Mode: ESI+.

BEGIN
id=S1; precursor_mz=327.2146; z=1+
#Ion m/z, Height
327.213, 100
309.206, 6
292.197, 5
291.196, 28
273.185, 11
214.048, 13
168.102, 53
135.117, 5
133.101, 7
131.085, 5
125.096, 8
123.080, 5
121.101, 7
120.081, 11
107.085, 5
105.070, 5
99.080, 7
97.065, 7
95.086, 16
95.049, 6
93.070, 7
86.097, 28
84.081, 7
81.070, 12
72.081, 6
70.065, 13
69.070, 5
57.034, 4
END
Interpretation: Small ions: 135.117 C10H15+, 133.101 C10H13+, 131.085 C10H11+, 125.096 C8H13O+, 121.101 C9H13+, 107.085 C8H11+, 105.070 C8H9+, 97.065 C6H9O+, 95.086 C7H11+, 93.070 C7H9+, 86.097 C5H12N+, 84.081 C5H10N+, 81.070 C6H9+, 72.081 C4H10N+, 70.065 C4H8N+, 69.070 C5H9+, 57.034 C3H5O+. Eluted at 3.1 min.

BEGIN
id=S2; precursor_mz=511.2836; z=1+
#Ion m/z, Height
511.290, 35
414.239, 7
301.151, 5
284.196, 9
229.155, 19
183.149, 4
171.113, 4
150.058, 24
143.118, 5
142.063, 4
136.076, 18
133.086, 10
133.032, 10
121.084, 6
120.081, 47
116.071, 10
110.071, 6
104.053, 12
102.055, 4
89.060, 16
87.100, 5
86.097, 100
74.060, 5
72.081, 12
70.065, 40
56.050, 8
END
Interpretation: Small ions: 136.076 C8H10NO+, 116.071 C5H10NO2+, 89.060 C4H9O2+, 86.097 C5H12N+, 74.060 C3H8NO+, 72.081 C4H10N+, 70.065 C4H8N+, 56.050 C3H6N+. Eluted at 3.0 min.

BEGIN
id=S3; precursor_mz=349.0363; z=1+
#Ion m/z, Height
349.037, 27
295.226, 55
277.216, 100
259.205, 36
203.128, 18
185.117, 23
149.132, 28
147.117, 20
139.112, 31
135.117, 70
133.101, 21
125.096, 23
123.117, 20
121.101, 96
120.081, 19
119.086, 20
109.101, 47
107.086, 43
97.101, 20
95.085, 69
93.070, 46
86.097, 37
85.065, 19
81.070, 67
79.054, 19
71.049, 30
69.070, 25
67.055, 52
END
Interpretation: Small ions: 147.117 C11H15+, 139.112 C9H15O+, 135.117 C10H15+, 133.101 C10H13+, 123.117 C9H15+, 121.101 C9H13+, 119.086 C9H11+, 109.101 C8H13+, 107.086 C8H11+, 97.101 C7H13+, 95.085 C7H11+, 93.070 C7H9+, 86.097 C5H12N+, 85.065 C5H9O+, 81.070 C6H9+, 79.054 C6H7+, 71.049 C4H7O+, 69.070 C5H9+, 67.055 C5H7+. Eluted at 3.1 min.

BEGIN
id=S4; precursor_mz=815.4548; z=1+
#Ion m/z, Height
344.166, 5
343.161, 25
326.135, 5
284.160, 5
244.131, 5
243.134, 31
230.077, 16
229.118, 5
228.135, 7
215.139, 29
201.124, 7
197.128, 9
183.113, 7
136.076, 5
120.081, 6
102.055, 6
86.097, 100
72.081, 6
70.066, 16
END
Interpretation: Small ions: 102.055 C4H8NO2+, 86.097 C5H12N+, 72.081 C4H10N+, 70.066 C4H8N+. Eluted at 3.0 min.

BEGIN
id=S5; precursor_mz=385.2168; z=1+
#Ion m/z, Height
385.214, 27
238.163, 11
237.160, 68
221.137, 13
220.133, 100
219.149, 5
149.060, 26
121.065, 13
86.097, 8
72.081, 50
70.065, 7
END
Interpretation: Small ions: 86.097 C5H12N+, 72.081 C4H10N+, 70.065 C4H8N+. Eluted at 2.9 min.

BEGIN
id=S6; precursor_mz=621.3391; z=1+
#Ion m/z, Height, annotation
621.338, 14, C31H46N6NaO6+ (precursor)
508.252, 9, C25H35N5NaO5+
378.132, 9, 
359.180, 17, 
339.171, 11, 
331.186, 23, 
311.175, 20, 
263.139, 14, C14H19N2O3+
263.102, 8, 
261.160, 10, C15H21N2O2+
235.107, 18, C12H15N2O3+
234.113, 7, C13H16NO3+
233.165, 17, C14H21N2O+
229.155, 7, 
218.102, 32, 
215.139, 11, C10H19N2O3+
201.123, 12, C9H17N2O3+
159.091, 8, C10H11N2+
136.076, 14, C8H10NO+
120.081, 67, 
116.071, 25, C5H10NO2+
101.071, 7, C4H9N2O+
89.060, 7, 
86.097, 100, C5H12N+
84.044, 9, C4H6NO+
74.060, 10, C3H8NO+
72.081, 22, C4H10N+
70.065, 44, C4H8N+
END
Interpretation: Tentative composition C31H46N6NaO6+. This ion alone may not settle the call. Eluted at 3.0 min.

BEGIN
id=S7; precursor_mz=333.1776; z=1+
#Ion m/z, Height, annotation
333.178, 100, C16H26N2NaO4+ (precursor)
315.170, 9, 
315.122, 3, 
301.120, 4, 
297.111, 3, 
283.107, 9, 
242.211, 3, 
241.096, 8, 
237.129, 11, 
236.126, 70, C11H19NNaO3+
218.115, 8, C11H17NNaO2+
209.105, 3, 
170.060, 8, C11H8NO+
160.095, 3, 
159.092, 18, C10H11N2+
150.063, 4, 
149.060, 23, C9H9O2+
144.102, 4, C7H14NO2+
144.081, 7, C10H10N+
137.059, 3, C8H9O2+
133.065, 5, C9H9O+
132.081, 5, C9H10N+
107.049, 5, C7H7O+
91.054, 5, C7H7+
88.040, 4, C3H6NO2+
86.097, 11, C5H12N+
72.081, 3, C4H10N+
70.066, 8, C4H8N+
END
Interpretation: Likely formula C16H26N2O4 ([M+Na]+, ion C16H26N2NaO4+). Eluted at 3.0 min.

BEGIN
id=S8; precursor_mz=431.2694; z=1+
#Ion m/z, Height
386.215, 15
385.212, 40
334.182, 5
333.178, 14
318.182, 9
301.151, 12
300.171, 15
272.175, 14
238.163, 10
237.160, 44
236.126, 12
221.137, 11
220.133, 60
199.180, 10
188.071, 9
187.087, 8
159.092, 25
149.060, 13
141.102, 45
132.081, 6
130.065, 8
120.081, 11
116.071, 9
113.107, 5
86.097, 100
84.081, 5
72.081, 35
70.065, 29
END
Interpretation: Small ions: 159.092 C10H11N2+, 132.081 C9H10N+, 130.065 C9H8N+, 116.071 C5H10NO2+, 113.107 C6H13N2+, 86.097 C5H12N+, 84.081 C5H10N+, 72.081 C4H10N+, 70.065 C4H8N+. Eluted at 3.0 min.

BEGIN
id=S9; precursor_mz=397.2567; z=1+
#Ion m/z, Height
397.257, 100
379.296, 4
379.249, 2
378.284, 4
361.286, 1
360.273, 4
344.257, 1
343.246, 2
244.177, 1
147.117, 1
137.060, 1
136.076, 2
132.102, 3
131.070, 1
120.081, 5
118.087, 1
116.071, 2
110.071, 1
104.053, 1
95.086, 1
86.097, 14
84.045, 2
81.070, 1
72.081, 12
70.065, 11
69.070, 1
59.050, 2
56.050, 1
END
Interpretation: Small ions: 136.076 C8H10NO+, 118.087 C5H12NO2+, 116.071 C5H10NO2+, 95.086 C7H11+, 86.097 C5H12N+, 84.045 C4H6NO+, 81.070 C6H9+, 72.081 C4H10N+, 70.065 C4H8N+, 69.070 C5H9+, 59.050 C3H7O+, 56.050 C3H6N+. Eluted at 2.9 min.

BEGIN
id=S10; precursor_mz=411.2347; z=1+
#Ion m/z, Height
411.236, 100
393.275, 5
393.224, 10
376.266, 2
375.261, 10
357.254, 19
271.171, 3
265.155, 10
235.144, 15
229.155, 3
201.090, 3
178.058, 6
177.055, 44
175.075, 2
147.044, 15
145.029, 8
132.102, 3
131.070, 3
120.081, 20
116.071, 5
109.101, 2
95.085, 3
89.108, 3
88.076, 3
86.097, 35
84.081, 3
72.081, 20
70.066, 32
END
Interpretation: Mass differences fit H2O to 393.224. Small ions: 116.071 C5H10NO2+, 109.101 C8H13+, 95.085 C7H11+, 89.108 C4H13N2+, 88.076 C4H10NO+, 86.097 C5H12N+, 84.081 C5H10N+, 72.081 C4H10N+, 70.066 C4H8N+. Eluted at 3.1 min.

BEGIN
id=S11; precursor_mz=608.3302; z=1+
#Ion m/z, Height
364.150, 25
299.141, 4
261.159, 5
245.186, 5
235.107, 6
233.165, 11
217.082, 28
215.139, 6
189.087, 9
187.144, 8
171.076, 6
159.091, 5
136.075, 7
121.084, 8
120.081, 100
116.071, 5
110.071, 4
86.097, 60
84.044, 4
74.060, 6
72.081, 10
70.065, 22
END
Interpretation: Small ions: 171.076 C7H11N2O3+, 116.071 C5H10NO2+, 86.097 C5H12N+, 74.060 C3H8NO+, 72.081 C4H10N+, 70.065 C4H8N+. Eluted at 3.0 min.

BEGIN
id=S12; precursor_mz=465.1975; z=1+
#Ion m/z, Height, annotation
465.199, 100, C24H30N2NaO6+ (precursor)
420.286, 2, 
261.160, 3, 
234.168, 2, 
233.165, 14, C14H21N2O+
229.155, 4, 
205.097, 5, 
188.071, 9, C11H10NO2+
159.092, 3, C10H11N2+
156.076, 4, 
136.076, 2, C8H10NO+
132.102, 2, C6H14NO2+
121.084, 1, 
120.081, 24, 
118.086, 2, C5H12NO2+
116.071, 2, C5H10NO2+
110.071, 4, 
87.100, 2, 
86.097, 31, C5H12N+
84.044, 2, C4H6NO+
72.081, 5, C4H10N+
70.066, 13, C4H8N+
69.070, 2, C5H9+
END
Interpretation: Likely formula C24H30N2O6 ([M+Na]+, ion C24H30N2NaO6+). Likely class: Cinnamic acids and derivatives. This ion alone may not settle the call. Eluted at 3.0 min.

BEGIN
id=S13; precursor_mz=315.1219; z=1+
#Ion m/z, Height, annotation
315.122, 7, C18H19O5+ (precursor)
297.112, 12, C18H17O4+
279.101, 15, C18H15O3+
150.063, 11, 
149.060, 100, C9H9O2+
133.065, 36, C9H9O+
123.044, 16, C7H7O2+
107.049, 28, C7H7O+
105.033, 6, C7H5O+
86.096, 8, 
END
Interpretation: Likely formula C18H18O5 ([M+H]+, ion C18H19O5+). Likely class: Furanoid lignans. Eluted at 3.0 min.
Candidates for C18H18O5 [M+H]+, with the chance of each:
4-Hydroxyenterolactone, O=C1OCC(Cc2cccc(O)c2)C1Cc1ccc(O)c(O)c1 (0.23)
4'-Hydroxyenterolactone, O=C1OCC(Cc2ccc(O)c(O)c2)C1Cc1cccc(O)c1 (0.20)
5-Hydroxyenterolactone, O=C1OCC(Cc2cccc(O)c2)C1Cc1cc(O)cc(O)c1 (0.06)
2'-Hydroxyenterolactone, O=C1OCC(Cc2cccc(O)c2O)C1Cc1cccc(O)c1 (0.05)
something else (0.46)

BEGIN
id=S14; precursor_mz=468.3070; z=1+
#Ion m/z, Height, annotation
468.307, 54, C24H42N3O6+ (precursor)
345.177, 5, 
344.173, 25, 
285.159, 4, 
157.081, 6, 
156.077, 100, C6H10N3O2+
136.075, 6, C8H10NO+
120.081, 10, 
116.071, 5, C5H10NO2+
110.071, 75, C5H8N3+
95.060, 4, C5H7N2+
89.060, 8, 
86.097, 31, C5H12N+
84.081, 4, C5H10N+
72.081, 8, C4H10N+
70.065, 18, C4H8N+
END
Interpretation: Likely formula C24H41N3O6 ([M+H]+, ion C24H42N3O6+). Likely class: Carboxylic acids and derivatives. This scan alone may not settle the call. Eluted at 3.0 min.

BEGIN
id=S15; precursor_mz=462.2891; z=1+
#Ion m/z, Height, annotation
215.139, 7, 
189.112, 5, C9H17O4+
151.062, 5, 
150.058, 100, C5H12NO2S+
133.032, 42, C5H9O2S+
125.096, 5, C8H13O+
120.081, 13, 
104.053, 42, C4H10NS+
102.055, 7, C4H8NO2+
97.101, 5, C7H13+
86.097, 30, C5H12N+
72.081, 6, C4H10N+
70.065, 19, C4H8N+
56.050, 10, C3H6N+
END
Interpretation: Tentative composition C23H44NO6S+. Eluted at 3.0 min.

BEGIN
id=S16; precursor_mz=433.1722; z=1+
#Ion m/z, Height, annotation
433.174, 100, C23H26N2NaO5+ (precursor)
418.151, 1, 
362.227, 1, 
361.220, 9, 
308.113, 1, 
273.180, 2, 
256.153, 1, 
181.050, 1, C9H9O4+
159.092, 2, C10H11N2+
136.076, 1, C8H10NO+
132.102, 2, C6H14NO2+
130.065, 2, C9H8N+
124.040, 3, C6H6NO2+
120.081, 4, 
118.086, 1, C5H12NO2+
116.071, 2, C5H10NO2+
109.101, 2, C8H13+
104.107, 1, C5H14NO+
102.055, 1, C4H8NO2+
86.097, 15, C5H12N+
84.081, 1, C5H10N+
72.081, 3, C4H10N+
70.065, 7, C4H8N+
END
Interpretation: Tentative composition C23H26N2NaO5+. This scan alone may not settle the call. Eluted at 3.1 min.

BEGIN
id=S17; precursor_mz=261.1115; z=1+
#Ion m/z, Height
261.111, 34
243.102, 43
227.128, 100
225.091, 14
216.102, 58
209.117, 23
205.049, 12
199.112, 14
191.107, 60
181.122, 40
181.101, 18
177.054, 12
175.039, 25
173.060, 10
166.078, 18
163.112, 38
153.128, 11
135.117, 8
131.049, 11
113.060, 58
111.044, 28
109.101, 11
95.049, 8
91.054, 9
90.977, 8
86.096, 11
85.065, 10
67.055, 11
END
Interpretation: Mass differences fit H2O to 243.102, 2 H2O to 225.091, C4H8 to 205.049. Small ions: 153.128 C10H17O+, 135.117 C10H15+, 109.101 C8H13+, 91.054 C7H7+, 86.096 C5H12N+, 67.055 C5H7+. Eluted at 3.0 min.

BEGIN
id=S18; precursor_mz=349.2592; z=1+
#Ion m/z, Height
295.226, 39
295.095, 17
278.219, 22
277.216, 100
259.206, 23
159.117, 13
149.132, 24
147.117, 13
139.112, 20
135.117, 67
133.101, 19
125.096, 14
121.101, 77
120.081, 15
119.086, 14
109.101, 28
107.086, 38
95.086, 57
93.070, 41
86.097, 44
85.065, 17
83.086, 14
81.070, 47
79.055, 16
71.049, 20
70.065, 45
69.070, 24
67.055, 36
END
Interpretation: Mass differences fit 3 H2O to 295.226. Small ions: 149.132 C11H17+, 147.117 C11H15+, 135.117 C10H15+, 133.101 C10H13+, 121.101 C9H13+, 119.086 C9H11+, 109.101 C8H13+, 107.086 C8H11+, 95.086 C7H11+, 93.070 C7H9+, 86.097 C5H12N+, 85.065 C5H9O+, 83.086 C6H11+, 81.070 C6H9+, 79.055 C6H7+, 71.049 C4H7O+, 70.065 C4H8N+, 69.070 C5H9+, 67.055 C5H7+. Formula candidates: C19H33N4O2+ (score 0.27, explains 96%). Eluted at 3.0 min.

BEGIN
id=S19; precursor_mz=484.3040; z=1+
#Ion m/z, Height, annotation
484.302, 100, C24H42N3O7+ (precursor)
438.294, 13, C23H40N3O5+
355.043, 3, 
290.133, 7, 
229.155, 11, C11H21N2O3+
215.140, 3, 
159.091, 8, C10H11N2+
156.077, 44, C6H10N3O2+
140.068, 10, 
136.075, 7, C8H10NO+
133.086, 18, 
132.102, 8, C6H14NO2+
131.070, 4, C6H11O3+
120.081, 44, 
116.071, 7, C5H10NO2+
112.087, 6, C5H10N3+
110.071, 58, C5H8N3+
104.053, 12, 
95.061, 4, C5H7N2+
95.049, 3, C6H7O+
89.060, 42, 
87.044, 4, C4H7O2+
86.097, 69, C5H12N+
84.081, 8, C5H10N+
72.081, 19, C4H10N+
70.065, 51, C4H8N+
69.070, 4, C5H9+
56.050, 5, C3H6N+
END
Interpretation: Tentative composition C24H42N3O7+. This scan alone may not settle the call. Eluted at 3.1 min.

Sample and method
Organism: Mus musculus
Instrument: Q Exactive
Method: C18 UHPLC, Q Exactive, positive mode
Strain: C57BL/6N
Material: feces
Title: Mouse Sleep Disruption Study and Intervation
Tags: Sleep Disruption
